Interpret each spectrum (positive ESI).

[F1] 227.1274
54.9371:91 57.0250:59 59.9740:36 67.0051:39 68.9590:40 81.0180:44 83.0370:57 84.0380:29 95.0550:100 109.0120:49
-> Best ion formula, uncertain: C12H19O4+. This scan alone may not settle the call. Much of the strong signal is not assigned to this ion. Retention time: 14.7 min.

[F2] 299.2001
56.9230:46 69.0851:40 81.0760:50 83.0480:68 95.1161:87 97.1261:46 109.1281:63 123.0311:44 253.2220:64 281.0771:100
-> No confident formula. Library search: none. Retention time: 14.7 min.

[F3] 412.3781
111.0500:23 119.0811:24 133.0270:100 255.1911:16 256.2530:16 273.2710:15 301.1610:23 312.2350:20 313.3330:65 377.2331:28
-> Best ion formula, uncertain: C25H50NO3+. This scan alone may not settle the call. Much of the strong signal is not assigned to this ion. Retention time: 14.7 min.

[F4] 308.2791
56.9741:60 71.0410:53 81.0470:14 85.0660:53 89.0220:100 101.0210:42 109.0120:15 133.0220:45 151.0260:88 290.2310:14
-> No confident formula. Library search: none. Retention time: 14.7 min.

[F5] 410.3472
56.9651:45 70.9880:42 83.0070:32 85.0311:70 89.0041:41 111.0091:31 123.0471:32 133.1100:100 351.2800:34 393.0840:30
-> Best ion formula, uncertain: C21H48NO6+. This scan alone may not settle the call. Much of the strong signal is not assigned to this ion. Retention time: 14.7 min.

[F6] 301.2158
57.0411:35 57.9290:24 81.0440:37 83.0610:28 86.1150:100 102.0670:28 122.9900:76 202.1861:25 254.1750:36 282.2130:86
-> No confident formula. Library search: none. Retention time: 14.7 min.

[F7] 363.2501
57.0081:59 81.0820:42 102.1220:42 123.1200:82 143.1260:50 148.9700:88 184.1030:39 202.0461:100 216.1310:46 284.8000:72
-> Best ion formula, uncertain: C20H36NaO4+. This ion alone may not settle the call. Much of the strong signal is not assigned to this ion. Retention time: 14.7 min.

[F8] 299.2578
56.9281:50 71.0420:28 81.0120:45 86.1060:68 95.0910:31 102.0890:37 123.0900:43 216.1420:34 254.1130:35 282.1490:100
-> Best ion formula, uncertain: C18H35O3+. This scan alone may not settle the call. Much of the strong signal is not assigned to this ion. Retention time: 14.7 min.

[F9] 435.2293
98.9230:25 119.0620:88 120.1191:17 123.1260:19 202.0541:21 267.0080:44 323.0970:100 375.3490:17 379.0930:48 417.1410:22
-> No confident formula. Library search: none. Retention time: 14.7 min.

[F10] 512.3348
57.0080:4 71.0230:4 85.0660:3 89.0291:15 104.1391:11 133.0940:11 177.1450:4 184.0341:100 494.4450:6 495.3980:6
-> Ion formula C24H51NO8P+; adduct and structure open. This scan alone may not settle the call. Retention time: 14.7 min.

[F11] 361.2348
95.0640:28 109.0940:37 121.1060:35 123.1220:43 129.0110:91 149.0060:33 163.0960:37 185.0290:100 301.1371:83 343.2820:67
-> No confident formula. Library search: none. Retention time: 14.7 min.

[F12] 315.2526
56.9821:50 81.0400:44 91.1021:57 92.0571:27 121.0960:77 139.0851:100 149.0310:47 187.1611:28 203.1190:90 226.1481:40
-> Best ion formula, uncertain: C18H35O4+. Much of the strong signal is not assigned to this ion. Retention time: 14.7 min.

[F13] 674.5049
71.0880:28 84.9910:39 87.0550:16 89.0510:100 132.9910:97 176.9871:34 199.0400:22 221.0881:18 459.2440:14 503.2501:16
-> Ion formula C33H72NO12+; adduct and structure open. This scan alone may not settle the call. Much of the strong signal is not assigned to this ion. Retention time: 14.7 min.

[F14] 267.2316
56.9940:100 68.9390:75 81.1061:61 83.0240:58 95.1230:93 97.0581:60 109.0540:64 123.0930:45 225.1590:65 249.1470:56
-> No confident formula. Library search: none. Retention time: 14.7 min.

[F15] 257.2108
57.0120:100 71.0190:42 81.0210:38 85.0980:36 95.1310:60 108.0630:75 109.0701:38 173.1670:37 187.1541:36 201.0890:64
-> Best ion formula, uncertain: C15H29O3+. This ion alone may not settle the call. Much of the strong signal is not assigned to this ion. Retention time: 14.7 min.

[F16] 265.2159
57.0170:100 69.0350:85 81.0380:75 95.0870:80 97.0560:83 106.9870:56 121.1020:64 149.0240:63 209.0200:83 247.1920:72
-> No confident formula. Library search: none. Retention time: 14.7 min.

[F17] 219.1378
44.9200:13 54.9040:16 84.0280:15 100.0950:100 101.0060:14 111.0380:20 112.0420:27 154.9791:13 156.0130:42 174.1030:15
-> Best ion formula, uncertain: C14H19O2+. This ion alone may not settle the call. Much of the strong signal is not assigned to this ion. Retention time: 14.7 min.

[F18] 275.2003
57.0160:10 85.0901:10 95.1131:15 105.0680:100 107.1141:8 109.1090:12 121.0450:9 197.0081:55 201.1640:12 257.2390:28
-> Best ion formula, uncertain: C18H27O2+. The call may need more than this one scan. Much of the strong signal is not assigned to this ion. Retention time: 14.7 min.

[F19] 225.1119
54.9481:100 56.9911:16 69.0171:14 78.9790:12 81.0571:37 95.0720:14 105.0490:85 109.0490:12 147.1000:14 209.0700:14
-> Ion formula C12H17O4+; adduct and structure open. This scan alone may not settle the call. Retention time: 14.7 min.

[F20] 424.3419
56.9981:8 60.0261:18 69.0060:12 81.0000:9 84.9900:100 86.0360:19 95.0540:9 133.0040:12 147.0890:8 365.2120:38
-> Ion formula C25H46NO4+; adduct and structure open. This scan alone may not settle the call. Much of the strong signal is not assigned to this ion. Retention time: 14.7 min.

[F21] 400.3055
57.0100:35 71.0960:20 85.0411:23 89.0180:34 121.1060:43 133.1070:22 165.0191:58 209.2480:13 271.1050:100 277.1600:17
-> Best ion formula, uncertain: C22H42NO5+. Much of the strong signal is not assigned to this ion. Retention time: 14.7 min.

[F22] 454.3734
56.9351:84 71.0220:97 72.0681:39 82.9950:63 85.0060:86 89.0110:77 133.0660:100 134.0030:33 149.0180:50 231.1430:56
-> Ion formula C23H52NO7+; adduct and structure open. This scan alone may not settle the call. Much of the strong signal is not assigned to this ion. Retention time: 14.7 min.

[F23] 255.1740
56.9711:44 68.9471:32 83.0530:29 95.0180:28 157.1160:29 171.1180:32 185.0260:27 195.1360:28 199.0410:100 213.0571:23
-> No confident formula. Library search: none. Retention time: 14.7 min.

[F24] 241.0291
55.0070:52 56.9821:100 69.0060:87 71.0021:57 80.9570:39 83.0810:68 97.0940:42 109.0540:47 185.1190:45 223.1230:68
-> No confident formula. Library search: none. Retention time: 14.7 min.

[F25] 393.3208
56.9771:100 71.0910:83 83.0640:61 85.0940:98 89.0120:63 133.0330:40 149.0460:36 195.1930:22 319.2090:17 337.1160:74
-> No confident formula. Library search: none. Retention time: 14.7 min.

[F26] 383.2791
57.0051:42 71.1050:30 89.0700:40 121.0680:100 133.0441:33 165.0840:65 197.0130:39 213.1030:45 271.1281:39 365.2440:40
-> Best ion formula, uncertain: C22H39O5+. This scan alone may not settle the call. Much of the strong signal is not assigned to this ion. Retention time: 14.7 min.

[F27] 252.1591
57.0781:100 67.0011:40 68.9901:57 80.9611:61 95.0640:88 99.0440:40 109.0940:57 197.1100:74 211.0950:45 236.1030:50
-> No confident formula. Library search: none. Retention time: 14.7 min.

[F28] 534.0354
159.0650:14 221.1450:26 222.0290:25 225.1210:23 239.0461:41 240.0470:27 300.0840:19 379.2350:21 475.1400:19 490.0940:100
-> No confident formula. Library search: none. Retention time: 14.7 min.

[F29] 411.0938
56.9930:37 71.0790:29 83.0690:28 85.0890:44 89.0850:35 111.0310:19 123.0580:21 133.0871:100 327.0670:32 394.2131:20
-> No confident formula. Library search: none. Retention time: 14.7 min.

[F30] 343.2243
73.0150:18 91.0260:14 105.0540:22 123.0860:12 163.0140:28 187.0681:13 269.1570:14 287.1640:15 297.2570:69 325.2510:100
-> No confident formula. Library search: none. Retention time: 14.7 min.

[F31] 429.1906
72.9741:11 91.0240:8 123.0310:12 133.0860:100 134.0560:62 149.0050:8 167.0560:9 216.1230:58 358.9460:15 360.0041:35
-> No confident formula. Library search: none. Retention time: 14.8 min.

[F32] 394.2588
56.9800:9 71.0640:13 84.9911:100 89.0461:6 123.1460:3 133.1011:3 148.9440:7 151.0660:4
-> Best ion formula, uncertain: C22H36NO5+. Confidence 0.57. Retention time: 14.8 min.
Peak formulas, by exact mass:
m/z 84.9911 C3HO3+

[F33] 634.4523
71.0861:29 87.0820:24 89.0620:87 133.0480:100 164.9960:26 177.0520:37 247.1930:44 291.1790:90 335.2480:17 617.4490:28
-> Ion formula C33H64NO10+; adduct and structure open. This scan alone may not settle the call. Retention time: 14.8 min.

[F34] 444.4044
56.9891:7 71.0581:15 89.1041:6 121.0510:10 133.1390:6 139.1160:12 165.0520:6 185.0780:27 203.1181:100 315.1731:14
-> Ion formula C26H54NO4+; adduct and structure open. This scan alone may not settle the call. Much of the strong signal is not assigned to this ion. Retention time: 14.8 min.

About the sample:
Organism: Homo sapiens
Acquired on: Orbitrap Eclipse
Study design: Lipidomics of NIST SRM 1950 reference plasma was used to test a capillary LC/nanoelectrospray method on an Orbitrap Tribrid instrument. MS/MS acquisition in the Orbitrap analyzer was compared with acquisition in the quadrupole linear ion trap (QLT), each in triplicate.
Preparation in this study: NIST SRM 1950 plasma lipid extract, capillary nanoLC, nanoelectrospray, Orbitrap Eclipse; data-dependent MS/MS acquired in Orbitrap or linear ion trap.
Method: MS/MS in quadrupole linear ion trap
Material: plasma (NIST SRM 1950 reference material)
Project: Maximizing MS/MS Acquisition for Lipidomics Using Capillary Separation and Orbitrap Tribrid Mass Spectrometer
